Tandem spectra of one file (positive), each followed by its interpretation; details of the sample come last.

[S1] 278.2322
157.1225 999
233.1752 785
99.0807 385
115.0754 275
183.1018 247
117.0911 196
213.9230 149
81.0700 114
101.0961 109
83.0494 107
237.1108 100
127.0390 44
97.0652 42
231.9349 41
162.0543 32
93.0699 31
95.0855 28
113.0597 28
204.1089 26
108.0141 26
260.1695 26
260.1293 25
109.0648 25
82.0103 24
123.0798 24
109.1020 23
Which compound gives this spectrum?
Mass differences fit C2H7N to 233.1752. Fragments with one fitting formula: 117.0911 C6H13O2+, 101.0961 C6H13O+. Ranked ion formulas (unconfirmed): C14H32NO4+ 0.10. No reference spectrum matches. RT = 377 s

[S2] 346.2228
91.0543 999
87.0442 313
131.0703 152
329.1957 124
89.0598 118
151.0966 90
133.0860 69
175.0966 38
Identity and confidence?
[M+NH4]+ of C17H28O6; best candidate, uncertain: OCCOCCOCCOCCOCCOCc1ccccc1. RT = 381 s.
Possible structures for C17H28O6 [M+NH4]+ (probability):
  OCCOCCOCCOCCOCCOCc1ccccc1 68%
  something else 32%
Annotated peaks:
  m/z 329.1957 C17H29O6+
  m/z 151.0966 C6H15O4+
  m/z 133.0860 C6H13O3+
  m/z 131.0703 C6H11O3+
  m/z 91.0543 C7H7+
  m/z 89.0598 C4H9O2+
  m/z 87.0442 C4H7O2+

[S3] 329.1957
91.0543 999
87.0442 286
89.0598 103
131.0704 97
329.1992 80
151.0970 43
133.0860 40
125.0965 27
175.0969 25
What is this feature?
Best ion formula, uncertain: C17H29O6+. RT = 382 s.
Annotated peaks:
  m/z 329.1992 C17H29O6+ (precursor)
  m/z 151.0970 C6H15O4+
  m/z 133.0860 C6H13O3+
  m/z 131.0704 C6H11O3+
  m/z 91.0543 C7H7+
  m/z 89.0598 C4H9O2+
  m/z 87.0442 C4H7O2+

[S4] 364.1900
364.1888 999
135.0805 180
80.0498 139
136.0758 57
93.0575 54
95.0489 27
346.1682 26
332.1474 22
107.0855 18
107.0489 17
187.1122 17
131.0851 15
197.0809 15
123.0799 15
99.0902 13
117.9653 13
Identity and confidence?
Ranked ion formulas (unconfirmed): C23H26NO3+ 0.57; C15H30N3O5S+ 0.09. Under C23H26NO3+: peaks explained: 187.1122 C13H15O+, 136.0758 C8H10NO+, 135.0805 C9H11O+, 131.0851 C10H11+, 123.0799 C8H11O+, 107.0855 C8H11+, 107.0489 C7H7O+, 95.0489 C6H7O+, 80.0498 C5H6N+. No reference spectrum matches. RT = 388 s

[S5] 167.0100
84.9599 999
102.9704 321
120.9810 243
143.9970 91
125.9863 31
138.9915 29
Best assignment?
Probably not a sample metabolite as such: calcium adduct ion, CaC3H8N2O2Na+. RT = 389 s

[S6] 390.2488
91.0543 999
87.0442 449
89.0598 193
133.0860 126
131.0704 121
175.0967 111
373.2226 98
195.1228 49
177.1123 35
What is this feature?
[M+NH4]+ of C19H32O7, probably OCCOCCOCCOCCOCCOCCOCc1ccccc1. Class: Benzene and substituted derivatives. RT = 390 s.
Possible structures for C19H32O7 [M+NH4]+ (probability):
  OCCOCCOCCOCCOCCOCCOCc1ccccc1 74%
  something else 26%
Annotated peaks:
  m/z 373.2226 C19H33O7+
  m/z 195.1228 C8H19O5+ (piece *OCCOCCOCCOCCO)
  m/z 175.0967 C8H15O4+
  m/z 133.0860 C6H13O3+ (piece *CCOCCOCCO)
  m/z 131.0704 C6H11O3+
  m/z 91.0543 C7H7+ benzyl/tropylium
  m/z 89.0598 C4H9O2+ (piece *CCOCCO)
  m/z 87.0442 C4H7O2+

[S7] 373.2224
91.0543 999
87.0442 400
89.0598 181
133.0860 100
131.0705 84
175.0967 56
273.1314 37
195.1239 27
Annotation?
Best ion formula, uncertain: C19H33O7+. RT = 391 s.
Annotated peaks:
  m/z 175.0967 C8H15O4+
  m/z 133.0860 C6H13O3+
  m/z 131.0705 C6H11O3+
  m/z 91.0543 C7H7+
  m/z 89.0598 C4H9O2+
  m/z 87.0442 C4H7O2+

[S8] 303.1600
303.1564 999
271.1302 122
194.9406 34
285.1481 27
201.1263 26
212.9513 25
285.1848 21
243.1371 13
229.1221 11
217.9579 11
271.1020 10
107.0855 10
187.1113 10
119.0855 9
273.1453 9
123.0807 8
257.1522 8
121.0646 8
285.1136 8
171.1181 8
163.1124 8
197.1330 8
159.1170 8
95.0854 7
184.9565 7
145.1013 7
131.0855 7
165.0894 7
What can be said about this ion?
Fragments with one fitting formula: 163.1124 C11H15O+, 159.1170 C12H15+, 145.1013 C11H13+, 131.0855 C10H11+, 123.0807 C8H11O+, 121.0646 C8H9O+, 119.0855 C9H11+, 107.0855 C8H11+, 95.0854 C7H11+. No formula scored well. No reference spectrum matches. RT = 396 s

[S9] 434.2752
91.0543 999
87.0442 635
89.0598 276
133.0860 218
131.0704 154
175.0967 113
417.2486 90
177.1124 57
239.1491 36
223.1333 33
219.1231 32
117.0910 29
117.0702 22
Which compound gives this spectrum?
[M+NH4]+ of C21H36O8, probably OCCOCCOCCOCCOCCOCCOCCOCc1ccccc1. Class: Benzene and substituted derivatives. RT = 398 s.
Possible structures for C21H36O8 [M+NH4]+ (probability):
  OCCOCCOCCOCCOCCOCCOCCOCc1ccccc1 74%
  something else 26%
Annotated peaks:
  m/z 417.2486 C21H37O8+
  m/z 177.1124 C8H17O4+ (piece *CCOCCOCCOCCO)
  m/z 175.0967 C8H15O4+
  m/z 133.0860 C6H13O3+ (piece *CCOCCOCCO)
  m/z 131.0704 C6H11O3+
  m/z 91.0543 C7H7+ benzyl/tropylium
  m/z 89.0598 C4H9O2+ (piece *CCOCCO)
  m/z 87.0442 C4H7O2+

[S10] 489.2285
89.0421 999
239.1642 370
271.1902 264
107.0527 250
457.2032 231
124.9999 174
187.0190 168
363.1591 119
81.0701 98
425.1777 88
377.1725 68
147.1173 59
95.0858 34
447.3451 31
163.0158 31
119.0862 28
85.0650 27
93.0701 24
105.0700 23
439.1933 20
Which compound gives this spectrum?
Mass differences fit CH4O to 457.2032. Fragments with one fitting formula: 147.1173 C11H15+, 81.0701 C6H9+. Ranked ion formulas (unconfirmed): C25H38NaO6S+ 0.22. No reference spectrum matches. RT = 399 s

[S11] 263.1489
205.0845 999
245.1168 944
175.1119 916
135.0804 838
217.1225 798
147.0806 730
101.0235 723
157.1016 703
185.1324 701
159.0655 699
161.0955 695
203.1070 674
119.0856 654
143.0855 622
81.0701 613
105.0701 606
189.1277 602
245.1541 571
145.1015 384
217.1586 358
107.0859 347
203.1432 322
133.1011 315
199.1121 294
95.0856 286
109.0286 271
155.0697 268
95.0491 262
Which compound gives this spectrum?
Fragments with one fitting formula: 159.0655 C7H11O4+, 101.0235 C4H5O3+, 95.0856 C7H11+, 81.0701 C6H9+. No formula scored well. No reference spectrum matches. RT = 399 s

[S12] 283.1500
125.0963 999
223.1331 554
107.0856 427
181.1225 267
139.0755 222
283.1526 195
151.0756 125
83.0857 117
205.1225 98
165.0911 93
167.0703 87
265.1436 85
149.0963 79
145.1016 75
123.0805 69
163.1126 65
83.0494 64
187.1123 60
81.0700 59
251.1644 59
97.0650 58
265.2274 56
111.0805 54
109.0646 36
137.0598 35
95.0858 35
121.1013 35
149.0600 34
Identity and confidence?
Fragments with one fitting formula: 145.1016 C11H13+, 125.0963 C8H13O+, 111.0805 C7H11O+, 107.0856 C8H11+, 97.0650 C6H9O+, 83.0857 C6H11+, 83.0494 C5H7O+, 81.0700 C6H9+. No formula scored well. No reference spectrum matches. RT = 401 s

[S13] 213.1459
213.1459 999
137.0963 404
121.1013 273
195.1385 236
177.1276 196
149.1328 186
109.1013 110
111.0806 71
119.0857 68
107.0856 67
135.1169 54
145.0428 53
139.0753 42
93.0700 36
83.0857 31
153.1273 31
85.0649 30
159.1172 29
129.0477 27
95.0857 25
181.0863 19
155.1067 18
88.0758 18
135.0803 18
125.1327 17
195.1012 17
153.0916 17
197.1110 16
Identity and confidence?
Best ion formula, uncertain: C10H22NaO3+. Another ion of the same compound would help confirm this. RT = 404 s

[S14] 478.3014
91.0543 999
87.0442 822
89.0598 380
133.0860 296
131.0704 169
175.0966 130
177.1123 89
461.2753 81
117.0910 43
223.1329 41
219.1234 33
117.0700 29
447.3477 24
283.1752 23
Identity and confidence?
[M+NH4]+ of C23H40O9; best candidate, uncertain: OCCOCCOCCOCCOCCOCCOCCOCCOCc1ccccc1. Class: Benzene and substituted derivatives. RT = 408 s.
Possible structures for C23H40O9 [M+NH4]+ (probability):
  OCCOCCOCCOCCOCCOCCOCCOCCOCc1ccccc1 63%
  OCCOCCOCCOCCOCCOCCOCCOCC(O)Cc1ccccc1 3%
  something else 34%
Annotated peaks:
  m/z 461.2753 C23H41O9+
  m/z 223.1329 C13H19O3+
  m/z 177.1123 C8H17O4+
  m/z 175.0966 C8H15O4+
  m/z 133.0860 C6H13O3+
  m/z 131.0704 C6H11O3+
  m/z 117.0910 C6H13O2+
  m/z 91.0543 C7H7+
  m/z 89.0598 C4H9O2+
  m/z 87.0442 C4H7O2+

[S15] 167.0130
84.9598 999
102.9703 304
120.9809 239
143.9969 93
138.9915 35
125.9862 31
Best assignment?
Reads as inorganic or metal-containing ion. RT = 409 s

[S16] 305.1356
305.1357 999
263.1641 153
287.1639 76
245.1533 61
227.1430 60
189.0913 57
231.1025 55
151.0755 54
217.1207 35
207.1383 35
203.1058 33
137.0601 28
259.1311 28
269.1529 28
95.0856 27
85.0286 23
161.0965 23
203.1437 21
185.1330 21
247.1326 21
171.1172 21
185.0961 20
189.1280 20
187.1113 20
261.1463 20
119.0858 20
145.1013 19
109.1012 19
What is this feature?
C15H22NaO5+; most likely C15H22O5 as [M+Na]+. No structure assigned. RT = 410 s.
Possible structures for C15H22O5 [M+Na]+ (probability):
  artemisinin, CC1CCC2C(C)C(=O)OC3OC4(C)CCC1C32OO4 15%
  CC1CCC2C(C)C(=O)OC23C2OOC(C)(CCC13)O2 3%
  something else 82%
Annotated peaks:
  m/z 305.1357 C15H22NaO5+ (precursor)
  m/z 261.1463 C14H22NaO3+
  m/z 259.1311 C14H20NaO3+
  m/z 247.1326 C15H19O3+
  m/z 231.1025 C14H15O3+
  m/z 217.1207 C12H18NaO2+
  m/z 207.1383 C13H19O2+
  m/z 203.1437 C14H19O+
  m/z 189.1280 C13H17O+
  m/z 189.0913 C12H13O2+
  m/z 187.1113 C13H15O+
  m/z 185.1330 C14H17+
  m/z 185.0961 C13H13O+
  m/z 171.1172 C13H15+
  m/z 161.0965 C11H13O+
  m/z 151.0755 C9H11O2+
  m/z 145.1013 C11H13+
  m/z 137.0601 C8H9O2+
  m/z 119.0858 C9H11+
  m/z 109.1012 C8H13+
  m/z 95.0856 C7H11+
  m/z 85.0286 C4H5O2+

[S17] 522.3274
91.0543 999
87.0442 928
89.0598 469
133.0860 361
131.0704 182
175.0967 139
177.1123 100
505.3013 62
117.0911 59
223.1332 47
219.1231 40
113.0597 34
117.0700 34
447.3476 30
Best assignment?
[M+NH4]+ of C25H44O10, probably OCCOCCOCCOCCOCCOCCOCCOCCOCCOCc1ccccc1. Class: Benzene and substituted derivatives. RT = 413 s.
Possible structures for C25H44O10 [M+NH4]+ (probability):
  OCCOCCOCCOCCOCCOCCOCCOCCOCCOCc1ccccc1 74%
  something else 26%
Annotated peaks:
  m/z 505.3013 C25H45O10+
  m/z 223.1332 C13H19O3+ (piece *CCOCCOCCOCc1ccccc1)
  m/z 219.1231 C10H19O5+
  m/z 177.1123 C8H17O4+ (piece *CCOCCOCCOCCO)
  m/z 175.0967 C8H15O4+
  m/z 133.0860 C6H13O3+ (piece *CCOCCOCCO)
  m/z 131.0704 C6H11O3+
  m/z 117.0911 C6H13O2+
  m/z 91.0543 C7H7+ benzyl/tropylium
  m/z 89.0598 C4H9O2+ (piece *CCOCCO)
  m/z 87.0442 C4H7O2+

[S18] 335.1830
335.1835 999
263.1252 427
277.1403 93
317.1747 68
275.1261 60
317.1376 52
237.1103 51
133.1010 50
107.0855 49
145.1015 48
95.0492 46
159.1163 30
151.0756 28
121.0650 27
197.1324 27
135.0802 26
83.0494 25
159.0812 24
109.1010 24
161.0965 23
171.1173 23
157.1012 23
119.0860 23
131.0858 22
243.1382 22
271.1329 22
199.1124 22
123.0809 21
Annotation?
Best ion formula, uncertain: C17H28NaO5+. RT = 414 s.
Possible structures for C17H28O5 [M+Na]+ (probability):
  Arteether, CCOC1OC2OC3(C)CCC4C(C)CCC(C1C)C24OO3 34%
  COC1OC2OC3(C)CCC4C(C)CCC(C)(C1C)C24OO3 7%
  something else 59%
Annotated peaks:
  m/z 335.1835 C17H28NaO5+ (precursor)
  m/z 277.1403 C14H22NaO4+
  m/z 275.1261 C14H20NaO4+
  m/z 263.1252 C13H20NaO4+
  m/z 243.1382 C16H19O2+
  m/z 237.1103 C11H18NaO4+
  m/z 199.1124 C14H15O+
  m/z 197.1324 C15H17+
  m/z 171.1173 C13H15+
  m/z 161.0965 C11H13O+
  m/z 159.1163 C12H15+
  m/z 159.0812 C11H11O+
  m/z 157.1012 C12H13+
  m/z 151.0756 C9H11O2+
  m/z 145.1015 C11H13+
  m/z 135.0802 C9H11O+
  m/z 133.1010 C10H13+
  m/z 131.0858 C10H11+
  m/z 123.0809 C8H11O+
  m/z 121.0650 C8H9O+
  m/z 119.0860 C9H11+
  m/z 109.1010 C8H13+
  m/z 107.0855 C8H11+
  m/z 95.0492 C6H7O+
  m/z 83.0494 C5H7O+

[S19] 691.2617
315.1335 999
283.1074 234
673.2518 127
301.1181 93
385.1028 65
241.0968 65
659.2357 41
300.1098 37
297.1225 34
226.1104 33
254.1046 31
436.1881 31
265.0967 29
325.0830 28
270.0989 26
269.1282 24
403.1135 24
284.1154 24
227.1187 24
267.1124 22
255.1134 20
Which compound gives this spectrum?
Best ion formula, uncertain: C35H39N4O11+. RT = 415 s.
Annotated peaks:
  m/z 673.2518 C35H37N4O10+
  m/z 659.2357 C34H35N4O10+
  m/z 385.1028 C19H17N2O7+
  m/z 315.1335 C17H19N2O4+
  m/z 301.1181 C16H17N2O4+
  m/z 283.1074 C16H15N2O3+
  m/z 241.0968 C14H13N2O2+

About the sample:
Species: Pseudo-nitzschia delicatissima
Instrument: Q-Exactive
Preparation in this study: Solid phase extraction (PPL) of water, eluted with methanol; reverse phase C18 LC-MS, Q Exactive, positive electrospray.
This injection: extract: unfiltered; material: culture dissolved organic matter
Project: Pseudonitzschia Metabolomes
